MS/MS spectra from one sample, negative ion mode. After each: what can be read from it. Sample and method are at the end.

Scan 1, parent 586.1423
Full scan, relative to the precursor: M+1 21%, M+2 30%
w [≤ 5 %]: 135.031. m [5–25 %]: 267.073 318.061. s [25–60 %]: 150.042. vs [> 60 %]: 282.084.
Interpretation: No annotation. Observed at 238 s. CE 35.

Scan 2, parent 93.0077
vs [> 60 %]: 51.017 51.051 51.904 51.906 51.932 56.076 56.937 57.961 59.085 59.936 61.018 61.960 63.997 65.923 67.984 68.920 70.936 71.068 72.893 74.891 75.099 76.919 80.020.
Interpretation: Likely inorganic or metal-containing ion. Observed at 213 s. CE 35.

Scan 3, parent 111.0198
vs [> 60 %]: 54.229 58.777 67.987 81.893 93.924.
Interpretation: Tentative composition C4H3N2O2-. Possibly formed in the source. Much of the strong signal is not assigned to this ion. Observed at 226 s. CE 35.

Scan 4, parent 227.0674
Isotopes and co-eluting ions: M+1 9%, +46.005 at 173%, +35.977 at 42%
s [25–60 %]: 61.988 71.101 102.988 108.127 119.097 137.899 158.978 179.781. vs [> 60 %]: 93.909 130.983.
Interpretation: The ion is C9H11N2O5-. Another ion of the same compound would help confirm this. Much of the strong signal is not assigned to this ion. Observed at 218 s. CE 35.

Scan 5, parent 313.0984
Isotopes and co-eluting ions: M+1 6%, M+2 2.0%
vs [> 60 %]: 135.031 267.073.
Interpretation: Tentative composition C11H14N5O6-. The selected precursor is its M+1 isotope peak. Observed at 233 s. CE 35.

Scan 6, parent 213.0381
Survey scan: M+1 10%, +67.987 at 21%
m [5–25 %]: 112.117. s [25–60 %]: 88.105 101.060 [C5H9O2-] 127.039 [C6H7O3-] 143.962. vs [> 60 %]: 145.050 [C6H9O4-].
Interpretation: Likely formula C6H10O4 ([M-H+HCOONa]-, ion C7H10NaO6-). Another ion of the same compound would help confirm this. Observed at 228 s. CE 35.

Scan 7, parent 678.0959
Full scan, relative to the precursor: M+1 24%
m [5–25 %]: 56.039 62.013 74.928 124.111 128.151 237.915 255.310 448.000 506.393 512.027 547.790 550.816. s [25–60 %]: 111.019 [C4H3N2O2-] 176.936 354.059 [C11H17NO10P-] 402.995. vs [> 60 %]: 78.959 [O3P-] 158.925 272.956 [C5H7O9P2-] 384.984 678.097 [precursor].
Interpretation: Likely formula C20H31N3O19P2 ([M-H]-, ion C20H30N3O19P2-). Class: Pyrimidine nucleotides. A better scan would help confirm this. Observed at 219 s. CE 35.
Chance of each structure for C20H31N3O19P2 [M-H]-: UDP-N-acetylmuramic acid, CC(=O)NC1C(OP(=O)(O)OP(=O)(O)OCC2OC(n3ccc(=O)[nH]c3=O)C(O)C2O)OC(CO)C(O)C1OC(C)C(=O)O: 0.38; CC(=O)NC1C(OP(=O)(O)OP(=O)(O)OCC2OC(n3ccc(=O)[nH]c3=O)C(O)C2O)OC(CO)C(O)C1OC(=O)CCO: 0.07; CC(=O)NC1C(O)OC(CO)C(OP(=O)(OCC2OC(n3ccc(=O)[nH]c3=O)C(O)C2O)OP(=O)(O)O)C1OC(C)C(=O)O: 0.03; CC(=O)NC1C(O)OC(CO)C(O)C1OC(C)C(=O)OCC1OC(n2ccc(=O)[nH]c2=O)C(O)C1OP(=O)(O)OP(=O)(O)O: 0.03; something else: 0.49

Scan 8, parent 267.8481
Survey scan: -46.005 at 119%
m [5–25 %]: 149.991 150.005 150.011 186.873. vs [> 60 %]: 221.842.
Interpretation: Likely inorganic or metal-containing ion. A better scan would help confirm this. Observed at 224 s. CE 35.

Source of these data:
Organism: Vibrio cholerae
Instrument: Thermo Fusion Orbitrap
Material: bacterial cells
Method: rp neg
Strain: N16961 background
Data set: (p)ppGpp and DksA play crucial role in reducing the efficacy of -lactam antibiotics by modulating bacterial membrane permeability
